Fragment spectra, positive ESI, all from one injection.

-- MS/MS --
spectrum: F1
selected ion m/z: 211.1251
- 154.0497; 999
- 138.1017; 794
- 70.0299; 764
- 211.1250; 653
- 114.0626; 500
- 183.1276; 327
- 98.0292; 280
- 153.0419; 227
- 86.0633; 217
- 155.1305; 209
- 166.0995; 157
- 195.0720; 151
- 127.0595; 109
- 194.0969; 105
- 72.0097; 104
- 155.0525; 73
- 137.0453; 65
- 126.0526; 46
Formula: undetermined. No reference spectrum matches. Eluted at 160 s.

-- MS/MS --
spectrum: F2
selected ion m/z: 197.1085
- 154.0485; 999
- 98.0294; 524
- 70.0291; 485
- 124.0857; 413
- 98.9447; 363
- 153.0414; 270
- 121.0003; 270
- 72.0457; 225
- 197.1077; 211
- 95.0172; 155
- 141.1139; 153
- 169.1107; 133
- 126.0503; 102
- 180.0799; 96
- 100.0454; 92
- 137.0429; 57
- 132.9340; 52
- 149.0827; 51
Formula: undetermined. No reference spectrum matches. Eluted at 274 s.

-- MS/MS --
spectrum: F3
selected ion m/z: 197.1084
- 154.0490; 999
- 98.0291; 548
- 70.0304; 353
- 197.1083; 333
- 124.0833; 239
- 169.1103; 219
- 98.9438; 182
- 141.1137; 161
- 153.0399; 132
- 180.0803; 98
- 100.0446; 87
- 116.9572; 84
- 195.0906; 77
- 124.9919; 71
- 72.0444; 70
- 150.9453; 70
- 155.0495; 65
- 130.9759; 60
Formula: undetermined. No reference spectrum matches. Eluted at 281 s.

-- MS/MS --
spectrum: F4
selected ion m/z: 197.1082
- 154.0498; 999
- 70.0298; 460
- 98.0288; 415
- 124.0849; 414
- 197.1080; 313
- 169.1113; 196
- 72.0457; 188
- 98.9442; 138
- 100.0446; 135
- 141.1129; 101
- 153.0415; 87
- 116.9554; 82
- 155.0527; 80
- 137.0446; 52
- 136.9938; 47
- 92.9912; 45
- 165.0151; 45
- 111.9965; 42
Formula: undetermined. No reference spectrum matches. Eluted at 271 s.

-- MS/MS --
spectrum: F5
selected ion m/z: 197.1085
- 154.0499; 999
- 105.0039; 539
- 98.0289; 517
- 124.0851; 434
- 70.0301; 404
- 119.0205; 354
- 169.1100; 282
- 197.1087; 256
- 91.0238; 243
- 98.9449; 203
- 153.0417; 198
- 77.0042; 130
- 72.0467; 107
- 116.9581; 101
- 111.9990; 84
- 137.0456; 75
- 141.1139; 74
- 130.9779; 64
Formula: undetermined. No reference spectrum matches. Eluted at 283 s.

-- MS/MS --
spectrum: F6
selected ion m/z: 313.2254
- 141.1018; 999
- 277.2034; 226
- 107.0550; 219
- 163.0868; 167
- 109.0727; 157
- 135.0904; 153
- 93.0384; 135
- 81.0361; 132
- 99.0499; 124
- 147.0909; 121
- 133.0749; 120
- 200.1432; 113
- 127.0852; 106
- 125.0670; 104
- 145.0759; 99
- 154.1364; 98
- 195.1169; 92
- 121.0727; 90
Neutral losses: 2 H2O to 277.2034. Low-mass fragments fit 145.0759 C9H9N2+, 141.1018 C7H13N2O+. Formula: undetermined. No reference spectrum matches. Eluted at 245 s.

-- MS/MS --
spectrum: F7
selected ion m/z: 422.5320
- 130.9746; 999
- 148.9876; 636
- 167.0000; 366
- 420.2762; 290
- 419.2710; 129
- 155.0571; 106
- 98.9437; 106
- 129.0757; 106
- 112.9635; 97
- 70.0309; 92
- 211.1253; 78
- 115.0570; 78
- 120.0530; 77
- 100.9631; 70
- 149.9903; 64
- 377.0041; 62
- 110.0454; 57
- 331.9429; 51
Reads as inorganic or metal-containing ion. (p = 0.80). Eluted at 286 s.

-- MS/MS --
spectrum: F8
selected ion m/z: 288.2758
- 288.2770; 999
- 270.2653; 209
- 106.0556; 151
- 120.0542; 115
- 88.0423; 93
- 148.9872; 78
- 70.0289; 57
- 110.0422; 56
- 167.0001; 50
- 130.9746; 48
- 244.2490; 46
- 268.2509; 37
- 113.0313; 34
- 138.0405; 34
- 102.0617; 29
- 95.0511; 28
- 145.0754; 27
Neutral losses: H2O to 270.2653. Low-mass fragments fit 70.0289 C3H4NO+. Formula: undetermined. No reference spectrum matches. Eluted at 266 s.

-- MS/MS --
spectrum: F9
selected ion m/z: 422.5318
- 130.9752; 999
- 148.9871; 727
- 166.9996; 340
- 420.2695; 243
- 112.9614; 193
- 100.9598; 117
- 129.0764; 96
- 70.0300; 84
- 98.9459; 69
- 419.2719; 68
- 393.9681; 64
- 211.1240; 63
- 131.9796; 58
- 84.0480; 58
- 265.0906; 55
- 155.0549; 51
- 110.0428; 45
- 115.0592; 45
Reads as inorganic or metal-containing ion. (p = 0.80). Eluted at 283 s.

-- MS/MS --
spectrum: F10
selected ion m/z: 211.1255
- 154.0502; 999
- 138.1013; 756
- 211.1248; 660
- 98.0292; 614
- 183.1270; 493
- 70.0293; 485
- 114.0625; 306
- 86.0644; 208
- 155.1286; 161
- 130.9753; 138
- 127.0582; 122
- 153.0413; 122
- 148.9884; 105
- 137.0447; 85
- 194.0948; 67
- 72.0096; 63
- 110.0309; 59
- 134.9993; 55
Formula: undetermined. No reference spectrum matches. Eluted at 269 s.

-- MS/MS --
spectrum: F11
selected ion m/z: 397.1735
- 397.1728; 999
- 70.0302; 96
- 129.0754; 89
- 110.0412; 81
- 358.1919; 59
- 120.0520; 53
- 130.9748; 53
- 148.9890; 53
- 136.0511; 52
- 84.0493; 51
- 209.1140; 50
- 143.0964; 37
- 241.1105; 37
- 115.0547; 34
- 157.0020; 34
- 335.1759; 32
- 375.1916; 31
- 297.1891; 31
Tentative composition C20H26N2NaO5+. A better scan would help confirm this. Eluted at 278 s.

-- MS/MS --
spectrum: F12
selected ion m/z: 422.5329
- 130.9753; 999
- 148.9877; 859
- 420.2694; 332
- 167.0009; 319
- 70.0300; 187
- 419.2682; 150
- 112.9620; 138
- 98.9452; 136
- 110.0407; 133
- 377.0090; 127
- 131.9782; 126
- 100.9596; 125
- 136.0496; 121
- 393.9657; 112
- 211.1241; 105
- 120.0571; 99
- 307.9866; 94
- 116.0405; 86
Reads as inorganic or metal-containing ion. (p = 0.80). Eluted at 285 s.

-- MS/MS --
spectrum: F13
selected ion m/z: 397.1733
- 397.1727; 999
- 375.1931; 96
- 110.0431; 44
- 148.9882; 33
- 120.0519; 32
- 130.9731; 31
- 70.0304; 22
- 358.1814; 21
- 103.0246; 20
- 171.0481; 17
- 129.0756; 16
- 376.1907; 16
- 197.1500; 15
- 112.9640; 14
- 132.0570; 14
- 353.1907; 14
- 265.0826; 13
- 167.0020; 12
Tentative composition C20H26N2NaO5+. A better scan would help confirm this. Eluted at 276 s.

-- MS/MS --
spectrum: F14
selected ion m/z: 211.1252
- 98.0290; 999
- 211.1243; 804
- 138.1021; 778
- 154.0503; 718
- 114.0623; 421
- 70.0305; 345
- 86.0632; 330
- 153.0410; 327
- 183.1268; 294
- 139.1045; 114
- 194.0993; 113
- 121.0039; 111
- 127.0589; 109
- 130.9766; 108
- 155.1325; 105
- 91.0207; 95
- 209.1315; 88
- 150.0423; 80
Neutral losses: NH3 to 194.0993. Formula: undetermined. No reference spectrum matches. Eluted at 279 s.

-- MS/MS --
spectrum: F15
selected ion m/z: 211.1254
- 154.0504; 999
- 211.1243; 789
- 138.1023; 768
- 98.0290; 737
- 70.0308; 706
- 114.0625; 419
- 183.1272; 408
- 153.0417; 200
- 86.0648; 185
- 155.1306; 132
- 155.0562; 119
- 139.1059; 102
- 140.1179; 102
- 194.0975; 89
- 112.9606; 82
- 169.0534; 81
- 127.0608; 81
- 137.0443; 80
Formula: undetermined. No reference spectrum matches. Eluted at 273 s.

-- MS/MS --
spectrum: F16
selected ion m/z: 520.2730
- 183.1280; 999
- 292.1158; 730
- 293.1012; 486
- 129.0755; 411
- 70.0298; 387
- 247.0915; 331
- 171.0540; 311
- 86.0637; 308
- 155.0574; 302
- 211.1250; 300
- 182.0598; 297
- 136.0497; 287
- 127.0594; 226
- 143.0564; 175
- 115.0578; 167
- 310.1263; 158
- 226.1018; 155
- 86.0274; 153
Formula: undetermined. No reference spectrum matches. Eluted at 147 s.

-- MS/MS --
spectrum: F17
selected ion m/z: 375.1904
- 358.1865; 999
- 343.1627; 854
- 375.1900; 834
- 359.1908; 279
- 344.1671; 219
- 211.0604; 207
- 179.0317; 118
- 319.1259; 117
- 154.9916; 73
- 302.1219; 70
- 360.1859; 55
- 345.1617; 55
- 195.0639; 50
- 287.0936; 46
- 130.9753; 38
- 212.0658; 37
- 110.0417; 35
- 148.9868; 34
Neutral losses: CH4O to 343.1627, C4H8 to 319.1259. Formula: undetermined. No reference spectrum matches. Eluted at 279 s.

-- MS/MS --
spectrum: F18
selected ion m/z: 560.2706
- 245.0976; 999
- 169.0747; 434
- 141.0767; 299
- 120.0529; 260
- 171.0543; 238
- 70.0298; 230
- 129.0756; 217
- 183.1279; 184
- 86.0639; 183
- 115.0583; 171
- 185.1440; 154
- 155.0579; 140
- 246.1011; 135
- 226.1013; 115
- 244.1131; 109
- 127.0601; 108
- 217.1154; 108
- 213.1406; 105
Low-mass fragments fit 141.0767 C5H9N4O+. Formula: undetermined. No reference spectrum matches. Eluted at 161 s.

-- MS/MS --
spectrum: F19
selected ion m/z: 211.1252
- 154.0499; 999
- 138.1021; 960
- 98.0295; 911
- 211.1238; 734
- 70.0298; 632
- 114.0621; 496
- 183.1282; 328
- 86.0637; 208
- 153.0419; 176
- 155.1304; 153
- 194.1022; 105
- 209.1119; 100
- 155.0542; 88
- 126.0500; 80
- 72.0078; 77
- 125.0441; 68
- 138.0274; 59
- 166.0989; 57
Formula: undetermined. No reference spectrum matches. Eluted at 278 s.

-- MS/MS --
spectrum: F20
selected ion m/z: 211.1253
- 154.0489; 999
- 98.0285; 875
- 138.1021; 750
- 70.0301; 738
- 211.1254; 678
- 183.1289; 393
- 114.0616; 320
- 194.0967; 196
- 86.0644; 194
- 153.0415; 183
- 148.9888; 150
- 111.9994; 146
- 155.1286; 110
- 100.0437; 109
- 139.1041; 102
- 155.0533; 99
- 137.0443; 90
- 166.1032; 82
Formula: undetermined. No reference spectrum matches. Eluted at 271 s.

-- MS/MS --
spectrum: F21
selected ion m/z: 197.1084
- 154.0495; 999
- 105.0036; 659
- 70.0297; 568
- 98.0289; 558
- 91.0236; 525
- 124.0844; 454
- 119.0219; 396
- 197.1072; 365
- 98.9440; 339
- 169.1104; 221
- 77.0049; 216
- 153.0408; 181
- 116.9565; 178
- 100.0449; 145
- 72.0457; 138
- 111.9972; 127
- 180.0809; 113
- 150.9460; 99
Neutral losses: NH3 to 180.0809. Formula: undetermined. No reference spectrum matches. Eluted at 286 s.

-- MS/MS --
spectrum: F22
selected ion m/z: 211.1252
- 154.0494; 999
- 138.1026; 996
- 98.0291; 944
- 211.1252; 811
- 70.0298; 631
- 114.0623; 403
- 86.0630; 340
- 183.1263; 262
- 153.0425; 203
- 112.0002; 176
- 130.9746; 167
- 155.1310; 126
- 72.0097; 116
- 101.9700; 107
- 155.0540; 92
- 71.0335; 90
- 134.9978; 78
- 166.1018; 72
Formula: undetermined. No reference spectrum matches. Eluted at 268 s.

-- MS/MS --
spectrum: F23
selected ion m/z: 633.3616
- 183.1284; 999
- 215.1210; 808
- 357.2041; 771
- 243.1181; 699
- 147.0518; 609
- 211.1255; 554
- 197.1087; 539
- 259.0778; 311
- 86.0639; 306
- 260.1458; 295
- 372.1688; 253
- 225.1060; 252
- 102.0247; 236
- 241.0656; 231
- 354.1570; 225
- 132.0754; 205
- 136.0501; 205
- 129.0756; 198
Low-mass fragments fit 136.0501 C6H6N3O+. Formula: undetermined. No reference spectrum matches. Eluted at 164 s.

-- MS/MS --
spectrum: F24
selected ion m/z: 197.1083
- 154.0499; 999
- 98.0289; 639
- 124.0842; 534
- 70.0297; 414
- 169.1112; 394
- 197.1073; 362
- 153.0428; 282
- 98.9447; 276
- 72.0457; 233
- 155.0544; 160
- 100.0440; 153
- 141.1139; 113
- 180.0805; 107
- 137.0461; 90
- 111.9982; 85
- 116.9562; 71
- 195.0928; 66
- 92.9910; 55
Neutral losses: NH3 to 180.0805. Formula: undetermined. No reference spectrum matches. Eluted at 237 s.

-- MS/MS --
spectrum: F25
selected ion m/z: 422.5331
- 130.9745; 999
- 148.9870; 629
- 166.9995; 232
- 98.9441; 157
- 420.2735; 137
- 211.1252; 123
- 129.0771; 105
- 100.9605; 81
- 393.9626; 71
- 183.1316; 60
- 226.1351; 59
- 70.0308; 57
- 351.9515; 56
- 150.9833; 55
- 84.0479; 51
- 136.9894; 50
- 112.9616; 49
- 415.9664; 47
Reads as inorganic or metal-containing ion. (p = 0.80). Eluted at 288 s.

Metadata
Species named by the depositors: Skin microbe isolates
Instrument: impact HD
Sample: medium: TSB; setting: human skin isolate; extract: SPE HLB, 100% MeOH elution; material: culture extract of skin isolate
Study: Human Skin Microbiome Isolates
Tags: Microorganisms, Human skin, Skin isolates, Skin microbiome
